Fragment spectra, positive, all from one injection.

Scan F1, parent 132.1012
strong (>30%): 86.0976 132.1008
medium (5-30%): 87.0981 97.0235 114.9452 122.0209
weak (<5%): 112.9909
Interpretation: Tentatively Leucine, CC(C)CC(N)C(=O)O or a related isomer (C6H13NO2, [M+H]+). Class: Carboxylic acids and derivatives. This scan alone may not settle the call. Confidence 0.57. Retention time: 245 s.
Possible structures for C6H13NO2 [M+H]+ (probability): Leucine, CC(C)CC(N)C(=O)O: 0.57; Isoleucine, CCC(C)C(N)C(=O)O: 0.06; other: 0.37

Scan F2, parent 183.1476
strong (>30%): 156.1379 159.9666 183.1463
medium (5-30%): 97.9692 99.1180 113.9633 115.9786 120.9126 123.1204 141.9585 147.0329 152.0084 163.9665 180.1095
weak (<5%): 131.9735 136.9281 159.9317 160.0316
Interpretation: Precursor loses HCN to 156.1379. Small ions: 99.1180 C7H15+. Retention time: 246 s.

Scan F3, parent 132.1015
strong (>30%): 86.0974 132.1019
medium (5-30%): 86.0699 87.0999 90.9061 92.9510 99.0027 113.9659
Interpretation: Tentatively Leucine, CC(C)CC(N)C(=O)O or a related isomer (C6H13NO2, [M+H]+). This scan alone may not settle the call. Confidence 0.57. Retention time: 251 s.
Possible structures for C6H13NO2 [M+H]+ (probability): Leucine, CC(C)CC(N)C(=O)O: 0.57; Isoleucine, CCC(C)C(N)C(=O)O: 0.06; other: 0.37

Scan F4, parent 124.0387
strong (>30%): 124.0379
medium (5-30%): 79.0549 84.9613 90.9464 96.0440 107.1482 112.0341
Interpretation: Best ion formula, uncertain: C6H6NO2+. Retention time: 252 s.

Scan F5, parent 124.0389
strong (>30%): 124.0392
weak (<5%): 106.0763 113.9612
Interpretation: Ion formula C6H6NO2+; adduct and structure open. This scan alone may not settle the call. Retention time: 254 s.

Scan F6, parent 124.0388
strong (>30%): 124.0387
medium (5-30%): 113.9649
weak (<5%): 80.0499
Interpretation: Ion formula C6H6NO2+; adduct and structure open. Retention time: 255 s.

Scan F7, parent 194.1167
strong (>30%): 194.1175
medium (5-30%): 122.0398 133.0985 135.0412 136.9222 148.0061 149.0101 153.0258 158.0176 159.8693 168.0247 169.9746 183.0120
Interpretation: Best ion formula, uncertain: C11H16NO2+. This scan alone may not settle the call. Retention time: 256 s.

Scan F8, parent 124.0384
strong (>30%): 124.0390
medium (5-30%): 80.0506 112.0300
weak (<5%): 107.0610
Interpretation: Best ion formula, uncertain: C6H6NO2+. Retention time: 257 s.

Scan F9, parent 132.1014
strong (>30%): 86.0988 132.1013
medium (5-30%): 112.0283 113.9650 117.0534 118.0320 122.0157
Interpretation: Ion formula C6H14NO2+; adduct and structure open. This scan alone may not settle the call. Retention time: 257 s.

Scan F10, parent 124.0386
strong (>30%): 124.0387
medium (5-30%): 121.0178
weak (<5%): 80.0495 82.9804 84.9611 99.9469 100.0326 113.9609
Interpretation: Ion formula C6H6NO2+; adduct and structure open. This scan alone may not settle the call. Retention time: 258 s.

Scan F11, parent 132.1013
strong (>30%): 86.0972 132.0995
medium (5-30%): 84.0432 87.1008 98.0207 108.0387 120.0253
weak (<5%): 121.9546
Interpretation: Tentative formulas, best first: C6H14NO2+, score 0.60. Top candidate: [M+H]+ of C6H13NO2. Assuming C6H14NO2+: fragments: 86.0972 C5H12N+, 84.0432 C4H6NO+. Retention time: 258 s.

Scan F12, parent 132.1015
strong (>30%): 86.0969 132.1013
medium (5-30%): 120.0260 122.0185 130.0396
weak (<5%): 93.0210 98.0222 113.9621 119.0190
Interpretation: Tentatively Leucine, CC(C)CC(N)C(=O)O or a related isomer (C6H13NO2, [M+H]+). Class: Carboxylic acids and derivatives. This scan alone may not settle the call. Confidence 0.56. Retention time: 259 s.
Possible structures for C6H13NO2 [M+H]+ (probability): Leucine, CC(C)CC(N)C(=O)O: 0.56; Isoleucine, CCC(C)C(N)C(=O)O: 0.06; other: 0.38

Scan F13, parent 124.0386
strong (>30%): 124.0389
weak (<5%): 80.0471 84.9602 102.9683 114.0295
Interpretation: Best ion formula, uncertain: C6H6NO2+. Retention time: 259 s.

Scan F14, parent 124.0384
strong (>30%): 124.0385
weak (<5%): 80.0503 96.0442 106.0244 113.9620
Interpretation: Ion formula C6H6NO2+; adduct and structure open. This scan alone may not settle the call. Retention time: 260 s.

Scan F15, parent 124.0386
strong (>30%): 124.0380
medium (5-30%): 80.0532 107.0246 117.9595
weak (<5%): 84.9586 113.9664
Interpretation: Best ion formula, uncertain: C6H6NO2+. Retention time: 261 s.

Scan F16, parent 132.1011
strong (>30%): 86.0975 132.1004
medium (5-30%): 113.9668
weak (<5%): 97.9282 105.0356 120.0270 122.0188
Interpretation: C6H14NO2+; most likely C6H13NO2 as [M+H]+. No structure assigned. Confidence 0.86. Retention time: 262 s.
Possible structures for C6H13NO2 [M+H]+ (probability): Isoleucine, CCC(C)C(N)C(=O)O: 0.16; Leucine, CC(C)CC(N)C(=O)O: 0.05; other: 0.79

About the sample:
Instrument: maXis
Run details: method: reverse phase C18, ESI positive, maXis Impact HD; run type: blank
Dataset: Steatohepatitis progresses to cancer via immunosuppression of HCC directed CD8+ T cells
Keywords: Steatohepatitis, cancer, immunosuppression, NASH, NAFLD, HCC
